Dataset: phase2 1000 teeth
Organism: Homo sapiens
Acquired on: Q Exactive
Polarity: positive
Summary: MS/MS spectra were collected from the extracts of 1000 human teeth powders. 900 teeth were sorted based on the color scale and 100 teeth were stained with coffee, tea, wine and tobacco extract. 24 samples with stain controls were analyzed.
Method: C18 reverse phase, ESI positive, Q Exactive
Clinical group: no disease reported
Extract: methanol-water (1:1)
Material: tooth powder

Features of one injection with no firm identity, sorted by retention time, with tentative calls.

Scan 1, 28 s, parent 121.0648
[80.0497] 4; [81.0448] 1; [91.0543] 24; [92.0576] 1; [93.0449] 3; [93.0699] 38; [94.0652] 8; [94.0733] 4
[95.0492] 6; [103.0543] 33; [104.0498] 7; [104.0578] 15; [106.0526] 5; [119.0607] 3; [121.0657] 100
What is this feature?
Ion formula C8H9O+; adduct and structure open. This scan alone may not settle the call.
Peak formulas, by exact mass: m/z 91.0543 C7H7+ (loss of CH2O); m/z 93.0699 C7H9+ (loss of CO); m/z 95.0492 C6H7O+ (loss of C2H2); m/z 103.0543 C8H7+ (loss of H2O)

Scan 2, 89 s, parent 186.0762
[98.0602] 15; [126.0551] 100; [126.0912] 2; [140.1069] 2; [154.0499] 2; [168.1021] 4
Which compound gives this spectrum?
C8H12NO4+; most likely C8H11NO4 as [M+H]+. No structure assigned.
Peak formulas, by exact mass: m/z 98.0602 C5H8NO+ (loss of C3H4O3); m/z 126.0551 C6H8NO2+ (loss of C2H4O2)

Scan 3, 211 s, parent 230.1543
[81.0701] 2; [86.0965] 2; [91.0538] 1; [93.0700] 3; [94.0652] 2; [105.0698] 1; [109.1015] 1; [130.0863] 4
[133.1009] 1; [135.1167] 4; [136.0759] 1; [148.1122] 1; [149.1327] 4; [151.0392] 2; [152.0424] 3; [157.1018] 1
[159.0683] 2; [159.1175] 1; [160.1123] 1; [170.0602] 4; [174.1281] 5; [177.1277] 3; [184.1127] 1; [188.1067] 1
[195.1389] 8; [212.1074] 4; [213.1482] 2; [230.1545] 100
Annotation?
Mass differences fit C3H6 to 188.1067, C2H6O to 184.1127. Small ions: 174.1281 C12H16N+, 160.1123 C11H14N+, 159.1175 C12H15+, 157.1018 C12H13+, 149.1327 C11H17+, 148.1122 C10H14N+, 136.0759 C8H10NO+, 135.1167 C10H15+, 133.1009 C10H13+, 109.1015 C8H13+, 105.0698 C8H9+, 94.0652 C6H8N+, 93.0700 C7H9+, 91.0538 C7H7+, 86.0965 C5H12N+, 81.0701 C6H9+. Often a marker: 136.0759 (tyrosine immonium), 86.0965 (leucine or isoleucine immonium); isomers are possible. Formula: undetermined. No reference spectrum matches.

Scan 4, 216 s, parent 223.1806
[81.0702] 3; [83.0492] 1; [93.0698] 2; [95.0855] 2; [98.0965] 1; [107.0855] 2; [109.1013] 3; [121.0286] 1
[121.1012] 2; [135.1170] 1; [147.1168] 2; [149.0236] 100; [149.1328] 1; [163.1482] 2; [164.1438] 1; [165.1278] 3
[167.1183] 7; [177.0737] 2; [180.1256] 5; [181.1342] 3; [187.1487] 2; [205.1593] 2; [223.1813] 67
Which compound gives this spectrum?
Tentative composition C13H23N2O+. Another ion of the same compound would help confirm this. Some main peaks are unassigned, so the spectrum may be mixed.

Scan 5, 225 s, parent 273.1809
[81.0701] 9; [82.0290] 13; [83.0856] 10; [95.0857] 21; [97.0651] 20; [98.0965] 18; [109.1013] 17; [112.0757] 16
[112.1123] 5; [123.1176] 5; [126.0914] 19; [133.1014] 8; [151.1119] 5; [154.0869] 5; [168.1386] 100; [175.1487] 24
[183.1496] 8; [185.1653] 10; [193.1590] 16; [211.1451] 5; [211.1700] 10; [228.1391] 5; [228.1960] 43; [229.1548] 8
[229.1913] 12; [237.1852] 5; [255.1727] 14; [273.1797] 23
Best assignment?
C13H25N2O4+; most likely C13H24N2O4 as [M+H]+. No structure assigned. This scan alone may not settle the call.
Peak formulas, by exact mass: m/z 81.0701 C6H9+; m/z 82.0290 C4H4NO+; m/z 83.0856 C6H11+; m/z 95.0857 C7H11+; m/z 97.0651 C6H9O+; m/z 98.0965 C6H12N+; m/z 109.1013 C8H13+; m/z 112.0757 C6H10NO+; m/z 112.1123 C7H14N+; m/z 123.1176 C9H15+; m/z 126.0914 C7H12NO+; m/z 133.1014 C10H13+; m/z 151.1119 C10H15O+; m/z 154.0869 C8H12NO2+; m/z 168.1386 C10H18NO+; m/z 183.1496 C10H19N2O+ (loss of C3H6O3); m/z 185.1653 C10H21N2O+ (loss of C3H4O3); m/z 211.1451 C11H19N2O2+ (loss of C2H6O2); m/z 229.1548 C11H21N2O3+ (loss of C2H4O); m/z 229.1913 C12H25N2O2+ (loss of CO2); m/z 273.1797 C13H25N2O4+ precursor

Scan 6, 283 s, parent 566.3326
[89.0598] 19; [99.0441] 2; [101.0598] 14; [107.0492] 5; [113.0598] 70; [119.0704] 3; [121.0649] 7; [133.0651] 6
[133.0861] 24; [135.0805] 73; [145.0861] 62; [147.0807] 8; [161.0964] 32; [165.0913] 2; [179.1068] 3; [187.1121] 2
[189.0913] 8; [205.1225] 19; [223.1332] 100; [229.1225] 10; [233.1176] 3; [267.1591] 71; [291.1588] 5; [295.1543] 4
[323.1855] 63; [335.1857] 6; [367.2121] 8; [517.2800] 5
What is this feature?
C30H48NO9+; most likely C30H44O9 as [M+NH4]+. No structure assigned.
Peak formulas, by exact mass: m/z 89.0598 C4H9O2+; m/z 101.0598 C5H9O2+; m/z 107.0492 C7H7O+; m/z 113.0598 C6H9O2+; m/z 121.0649 C8H9O+; m/z 133.0651 C9H9O+; m/z 133.0861 C6H13O3+; m/z 135.0805 C9H11O+; m/z 145.0861 C7H13O3+; m/z 147.0807 C10H11O+; m/z 161.0964 C11H13O+; m/z 189.0913 C12H13O2+; m/z 205.1225 C13H17O2+; m/z 223.1332 C13H19O3+; m/z 229.1225 C15H17O2+; m/z 267.1591 C15H23O4+; m/z 291.1588 C17H23O4+; m/z 323.1855 C18H27O5+; m/z 335.1857 C19H27O5+; m/z 367.2121 C20H31O6+; m/z 517.2800 C29H41O8+ (loss of CH7NO)

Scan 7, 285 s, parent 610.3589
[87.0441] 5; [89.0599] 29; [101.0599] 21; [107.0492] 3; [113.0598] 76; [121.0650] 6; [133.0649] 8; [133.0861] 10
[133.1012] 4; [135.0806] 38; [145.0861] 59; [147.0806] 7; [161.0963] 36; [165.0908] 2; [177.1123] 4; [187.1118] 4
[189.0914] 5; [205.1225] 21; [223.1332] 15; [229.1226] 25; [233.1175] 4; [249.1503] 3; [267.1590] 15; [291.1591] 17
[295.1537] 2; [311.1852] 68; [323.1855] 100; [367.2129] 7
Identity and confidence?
C32H52NO10+; most likely C32H48O10 as [M+NH4]+. No structure assigned.
Peak formulas, by exact mass: m/z 87.0441 C4H7O2+; m/z 89.0599 C4H9O2+; m/z 101.0599 C5H9O2+; m/z 113.0598 C6H9O2+; m/z 121.0650 C8H9O+; m/z 133.0649 C9H9O+; m/z 133.0861 C6H13O3+; m/z 133.1012 C10H13+; m/z 135.0806 C9H11O+; m/z 145.0861 C7H13O3+; m/z 147.0806 C10H11O+; m/z 161.0963 C11H13O+; m/z 177.1123 C8H17O4+; m/z 187.1118 C13H15O+; m/z 189.0914 C12H13O2+; m/z 205.1225 C13H17O2+; m/z 223.1332 C13H19O3+; m/z 229.1226 C15H17O2+; m/z 233.1175 C14H17O3+; m/z 267.1590 C15H23O4+; m/z 291.1591 C17H23O4+; m/z 311.1852 C17H27O5+; m/z 323.1855 C18H27O5+; m/z 367.2129 C20H31O6+

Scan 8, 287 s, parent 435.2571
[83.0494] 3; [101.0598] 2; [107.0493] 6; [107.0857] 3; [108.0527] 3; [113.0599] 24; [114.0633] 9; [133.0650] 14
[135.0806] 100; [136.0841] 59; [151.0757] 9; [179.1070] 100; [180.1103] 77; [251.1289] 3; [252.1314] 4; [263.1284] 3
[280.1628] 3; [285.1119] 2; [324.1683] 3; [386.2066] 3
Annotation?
C24H36NO6+; most likely C24H32O6 as [M+NH4]+. No structure assigned. The selected precursor is its M+1 isotope peak.

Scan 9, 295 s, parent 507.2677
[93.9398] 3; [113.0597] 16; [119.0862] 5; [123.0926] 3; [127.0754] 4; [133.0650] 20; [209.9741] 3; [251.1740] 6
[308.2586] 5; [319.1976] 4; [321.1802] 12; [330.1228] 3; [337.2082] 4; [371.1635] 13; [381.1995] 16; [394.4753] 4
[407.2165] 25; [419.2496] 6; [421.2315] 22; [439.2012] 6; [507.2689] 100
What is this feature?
C24H40N2NaO8+; most likely C24H40N2O8 as [M+Na]+. No structure assigned. Class: Carboxylic acids and derivatives.
Peak formulas, by exact mass: m/z 113.0597 C6H9O2+; m/z 119.0862 C9H11+; m/z 123.0926 C7H11N2+; m/z 127.0754 C7H11O2+; m/z 133.0650 C9H9O+; m/z 251.1740 C12H24N2NaO2+; m/z 308.2586 C19H34NO2+; m/z 381.1995 C17H30N2NaO6+; m/z 421.2315 C20H34N2NaO6+ (loss of C4H6O2); m/z 507.2689 C24H40N2NaO8+ precursor
